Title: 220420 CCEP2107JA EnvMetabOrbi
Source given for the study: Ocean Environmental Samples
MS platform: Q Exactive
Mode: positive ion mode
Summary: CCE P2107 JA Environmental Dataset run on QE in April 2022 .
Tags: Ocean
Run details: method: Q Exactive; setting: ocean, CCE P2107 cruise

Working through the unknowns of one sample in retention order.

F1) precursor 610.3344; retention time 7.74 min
strong (>30%): 99.0805 [C6H11O+] 157.1226 [C9H17O2+] 251.1856 [C12H27O5+]
medium (5-30%): 81.0701 [C6H9+] 83.0858 [C6H11+] 85.0650 [C5H9O+] 104.1071 [C5H14NO+] 132.0445 [C8H6NO+] 143.1068 [C8H15O2+] 175.1331 [C9H19O3+] 184.0735 [C9H12O4+•] 233.1750 [C12H25O4+] 401.1703 517.2549 [C27H37N2O8+]
Annotation: Likely formula C30H44N2O10 ([M+NH4]+, ion C30H48N3O10+).

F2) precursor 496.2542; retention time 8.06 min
strong (>30%): 107.0854 [C8H11+] 119.0858 [C9H11+] 121.1013 [C9H13+] 133.1013 [C10H13+] 145.1010 [C11H13+] 173.0963 [C12H13O+] 181.0865 [C10H13O3+] 383.1868 [C23H27O5+] 401.1532 429.1978 447.1646 447.2174 461.2224 479.2379
Annotation: Ion formula probably C25H38NO9+.

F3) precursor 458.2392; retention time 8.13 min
strong (>30%): 167.1069 [C10H15O2+] 227.1279 [C12H19O4+]
medium (5-30%): 95.0492 [C6H7O+] 149.0962 [C10H13O+] 153.0913 [C9H13O2+] 167.0705 [C9H11O3+] 181.0865 [C10H13O3+] 195.1017 [C11H15O3+] 209.1170 [C12H17O3+] 331.1535 [C19H23O5+] 349.1282 391.1797 409.1484 409.1873 [C21H29O8+]
Annotation: Ion formula probably C22H36NO9+. Another ion of the same compound would help confirm this.

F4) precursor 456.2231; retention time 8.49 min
strong (>30%): 107.0856 [C8H11+] 131.0855 [C10H11+] 135.0805 [C9H11O+] 145.1015 [C11H13+] 149.0964 [C10H13O+] 163.1119 [C11H15O+] 191.1069 [C12H15O2+] 223.1330 [C13H19O3+] 329.1385 [C19H21O5+] 347.1489 [C19H23O6+] 361.1644 [C20H25O6+] 375.1418 389.1548 407.1663
Annotation: Ion formula probably C22H34NO9+.

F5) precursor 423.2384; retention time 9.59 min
strong (>30%): 133.1013 [C10H13+] 147.1169 [C11H15+] 151.1119 [C10H15O+] 175.1119 [C12H15O+] 207.1381 [C13H19O2+] 225.1483 [C13H21O3+]
medium (5-30%): 93.0700 [C7H9+] 105.0699 [C8H9+] 107.0856 [C8H11+] 109.0649 [C7H9O+] 116.0707 131.0857 [C10H11+] 169.0860 [C9H13O3+] 193.1224 [C12H17O2+]
Annotation: Likely formula C23H34O7 ([M+H]+, ion C23H35O7+).

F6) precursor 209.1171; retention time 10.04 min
strong (>30%): 107.0856 [C8H11+] 121.1014 [C9H13+] 131.0857 [C10H11+] 149.0964 [C10H13O+] 163.1119 [C11H15O+] 191.1068 [C12H15O2+] 209.1171 [C12H17O3+ (precursor)]
medium (5-30%): 79.0546 [C6H7+] 93.0700 [C7H9+] 121.0650 [C8H9O+] 135.0804 [C9H11O+] 135.1168 [C10H15+] 145.1013 [C11H13+] 153.0550 [C8H9O3+]
Annotation: Composition C12H17O3+; not identified further.

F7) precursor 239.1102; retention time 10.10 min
strong (>30%): 133.1014 [C10H13+] 147.1170 [C11H15+] 151.1120 [C10H15O+] 165.0734 [C10H13S+]
medium (5-30%): 91.0543 [C7H7+] 93.0700 [C7H9+] 105.0701 [C8H9+] 109.0649 [C7H9O+] 119.0857 [C9H11+] 131.0857 [C10H11+] 151.0757 [C9H11O2+] 175.1120 [C12H15O+] 207.1019 239.1076 [C13H19O2S+ (precursor)]
Annotation: Ion formula probably C13H19O2S+.

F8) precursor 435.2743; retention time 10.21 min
strong (>30%): 133.1013 [C10H13+] 147.1170 [C11H15+] 151.1120 [C10H15O+] 207.1382 [C13H19O2+] 225.1488 [C13H21O3+]
medium (5-30%): 91.0544 [C7H7+] 93.0701 [C7H9+] 105.0701 [C8H9+] 109.0651 [C7H9O+] 131.0858 [C10H11+] 169.0862 [C9H13O3+] 175.1121 [C12H15O+] 193.1226 [C12H17O2+] 211.1326 [C12H19O3+]
Annotation: Likely formula C25H38O6 ([M+H]+, ion C25H39O6+).
